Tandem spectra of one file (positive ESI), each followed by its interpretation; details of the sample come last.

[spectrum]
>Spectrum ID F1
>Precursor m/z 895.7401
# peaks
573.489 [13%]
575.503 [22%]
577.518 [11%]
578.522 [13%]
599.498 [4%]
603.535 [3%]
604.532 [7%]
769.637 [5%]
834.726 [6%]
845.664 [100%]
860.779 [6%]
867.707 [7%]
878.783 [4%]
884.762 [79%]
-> Ion formula C55H100NaO7+; adduct and structure open. This ion alone may not settle the call. Retention 9.6 min.

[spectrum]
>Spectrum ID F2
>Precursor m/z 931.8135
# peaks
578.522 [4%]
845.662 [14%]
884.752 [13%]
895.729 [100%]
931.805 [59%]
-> Tentative composition C57H107N2O7+. This ion alone may not settle the call. Some main peaks are unassigned, so the spectrum may be mixed. Retention 9.6 min.

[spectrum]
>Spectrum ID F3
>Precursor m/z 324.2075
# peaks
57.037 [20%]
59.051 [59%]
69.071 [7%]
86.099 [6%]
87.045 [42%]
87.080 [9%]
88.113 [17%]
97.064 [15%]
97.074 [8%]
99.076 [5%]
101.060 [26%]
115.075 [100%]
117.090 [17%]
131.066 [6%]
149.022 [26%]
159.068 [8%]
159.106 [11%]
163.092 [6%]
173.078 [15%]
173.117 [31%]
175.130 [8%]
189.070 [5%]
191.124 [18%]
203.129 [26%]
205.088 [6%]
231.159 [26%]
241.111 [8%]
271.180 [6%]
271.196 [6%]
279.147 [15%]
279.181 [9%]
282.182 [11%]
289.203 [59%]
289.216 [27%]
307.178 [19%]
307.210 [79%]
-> Small ions: 101.060 C5H9O2+, 87.045 C4H7O2+. Formula: undetermined. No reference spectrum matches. Retention 9.6 min.

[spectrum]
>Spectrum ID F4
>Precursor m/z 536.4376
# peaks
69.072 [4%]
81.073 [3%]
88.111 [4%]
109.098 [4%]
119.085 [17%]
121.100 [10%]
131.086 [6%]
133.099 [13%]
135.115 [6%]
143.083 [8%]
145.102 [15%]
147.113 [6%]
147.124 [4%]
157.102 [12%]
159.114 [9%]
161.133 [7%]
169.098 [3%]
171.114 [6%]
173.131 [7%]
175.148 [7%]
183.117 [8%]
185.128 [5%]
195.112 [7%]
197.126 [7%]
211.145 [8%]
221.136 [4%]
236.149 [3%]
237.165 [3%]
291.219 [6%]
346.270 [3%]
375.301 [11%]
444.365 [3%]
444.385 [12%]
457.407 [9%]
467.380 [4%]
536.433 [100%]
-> Small ions: 161.133 C12H17+, 157.102 C12H13+, 147.124 C5H15N4O+, 145.102 C11H13+, 131.086 C10H11+, 119.085 C9H11+. Formula: undetermined. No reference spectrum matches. Retention 9.6 min.

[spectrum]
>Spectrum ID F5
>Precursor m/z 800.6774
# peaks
297.241 [7%] C18H33O3+
369.349 [57%] C27H45+
501.391 [4%] C32H53O4+
527.412 [6%]
536.438 [11%]
577.521 [15%]
665.575 [3%]
665.601 [3%]
682.609 [16%]
723.508 [10%]
723.635 [100%]
800.673 [70%] C50H90NO6+ (precursor)
-> Tentative composition C50H90NO6+. Retention 9.6 min.

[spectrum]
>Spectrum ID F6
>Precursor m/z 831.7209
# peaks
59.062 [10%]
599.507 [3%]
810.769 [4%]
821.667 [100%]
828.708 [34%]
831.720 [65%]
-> Ion formula C51H95N2O6+; adduct and structure open. This ion alone may not settle the call. Some main peaks are unassigned, so the spectrum may be mixed. Retention 9.6 min.

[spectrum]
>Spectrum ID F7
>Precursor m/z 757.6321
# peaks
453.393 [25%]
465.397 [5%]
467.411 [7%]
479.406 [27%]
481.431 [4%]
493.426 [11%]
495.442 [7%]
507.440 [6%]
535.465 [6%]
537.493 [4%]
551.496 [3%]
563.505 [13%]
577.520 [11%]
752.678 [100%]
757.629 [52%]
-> Tentative composition C46H86NaO6+. Retention 9.7 min.

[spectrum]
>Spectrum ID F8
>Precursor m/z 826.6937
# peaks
261.222 [3%]
263.237 [4%]
517.426 [28%] C33H57O4+
519.442 [100%] C33H59O4+
521.457 [56%] C33H61O4+
543.442 [13%] C35H59O4+
545.457 [21%] C35H61O4+
547.473 [7%] C35H63O4+
571.473 [19%] C37H63O4+
573.490 [16%] C37H65O4+
599.505 [76%] C39H67O4+
601.516 [11%] C39H69O4+
781.677 [6%]
799.679 [18%] C51H91O6+ (HCN lost)
816.709 [40%]
826.690 [20%] C52H92NO6+ (precursor)
-> Tentative composition C52H92NO6+. Retention 9.7 min.

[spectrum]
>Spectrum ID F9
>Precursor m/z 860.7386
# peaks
545.453 [12%] C35H61O4+
547.471 [7%] C35H63O4+
549.487 [44%] C35H65O4+
551.504 [12%] C35H67O4+
571.471 [4%] C37H63O4+
575.506 [4%] C37H67O4+
577.517 [9%] C37H69O4+
597.488 [3%]
599.502 [6%] C39H67O4+
825.695 [8%] C53H93O6+ (H2O + NH3 lost)
842.720 [23%] C53H96NO6+ (H2O lost)
843.707 [13%] C53H95O7+ (NH3 lost)
857.736 [88%]
860.731 [100%] C53H98NO7+ (precursor)
-> Tentative composition C53H98NO7+. Retention 9.7 min.

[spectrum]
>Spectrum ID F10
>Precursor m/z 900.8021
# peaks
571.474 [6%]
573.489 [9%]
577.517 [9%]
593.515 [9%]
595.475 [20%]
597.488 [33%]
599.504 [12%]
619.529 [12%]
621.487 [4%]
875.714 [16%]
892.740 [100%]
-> Tentative composition C57H106NO6+. Some main peaks are unassigned, so the spectrum may be mixed. Retention 9.7 min.

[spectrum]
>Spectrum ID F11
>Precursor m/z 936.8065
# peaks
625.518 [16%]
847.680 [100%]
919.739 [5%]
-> Tentative composition C60H106NO6+. Some main peaks are unassigned, so the spectrum may be mixed. Retention 9.7 min.

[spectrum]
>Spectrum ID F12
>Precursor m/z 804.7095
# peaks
261.222 [1%]
414.271 [1%]
467.411 [8%] C29H55O4+
493.425 [8%] C31H57O4+
495.442 [3%] C31H59O4+
505.425 [6%] C32H57O4+
507.442 [12%] C32H59O4+
509.458 [8%] C32H61O4+
517.427 [1%] C33H57O4+
519.442 [4%] C33H59O4+
521.459 [10%] C33H61O4+
522.524 [7%] C34H68NO2+
523.476 [2%]
531.440 [3%] C34H59O4+
533.454 [4%] C34H61O4+
535.472 [1%] C34H63O4+
540.537 [2%] C34H70NO3+
545.455 [7%] C35H61O4+
547.472 [5%] C35H63O4+
549.489 [10%] C35H65O4+
559.472 [6%] C36H63O4+
561.488 [4%] C36H65O4+
573.489 [2%] C37H65O4+
575.506 [2%] C37H67O4+
577.518 [6%] C37H69O4+
587.504 [5%] C38H67O4+
589.522 [1%] C38H69O4+
601.517 [3%] C39H69O4+
603.536 [2%] C39H71O4+
766.694 [1%] C47H92NO6+ (C3H2 lost)
769.674 [1%] C50H89O5+ (H2O + NH3 lost)
781.563 [2%]
781.706 [22%]
786.771 [2%]
787.680 [5%] C50H91O6+ (NH3 lost)
804.712 [100%] C50H94NO6+ (precursor)
-> Ion formula C50H94NO6+; adduct and structure open. Likely class: Glycerolipids. Retention 9.7 min.

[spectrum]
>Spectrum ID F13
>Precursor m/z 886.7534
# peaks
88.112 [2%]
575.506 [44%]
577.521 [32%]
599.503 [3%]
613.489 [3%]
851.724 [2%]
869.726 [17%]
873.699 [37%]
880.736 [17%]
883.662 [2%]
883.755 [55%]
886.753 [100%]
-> Tentative composition C55H100NO7+. This ion alone may not settle the call. Retention 9.8 min.

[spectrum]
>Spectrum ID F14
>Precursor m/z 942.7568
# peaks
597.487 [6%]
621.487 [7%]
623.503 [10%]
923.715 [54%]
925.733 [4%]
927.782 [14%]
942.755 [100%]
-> Tentative composition C61H100NO6+. A better scan would help confirm this. Retention 9.8 min.

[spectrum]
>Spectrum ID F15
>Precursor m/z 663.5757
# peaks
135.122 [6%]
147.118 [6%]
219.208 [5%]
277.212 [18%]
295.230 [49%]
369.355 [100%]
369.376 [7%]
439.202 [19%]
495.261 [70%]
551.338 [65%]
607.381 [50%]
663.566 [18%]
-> Tentative composition C45H75O3+. The call may need more than this one scan. Retention 9.8 min.

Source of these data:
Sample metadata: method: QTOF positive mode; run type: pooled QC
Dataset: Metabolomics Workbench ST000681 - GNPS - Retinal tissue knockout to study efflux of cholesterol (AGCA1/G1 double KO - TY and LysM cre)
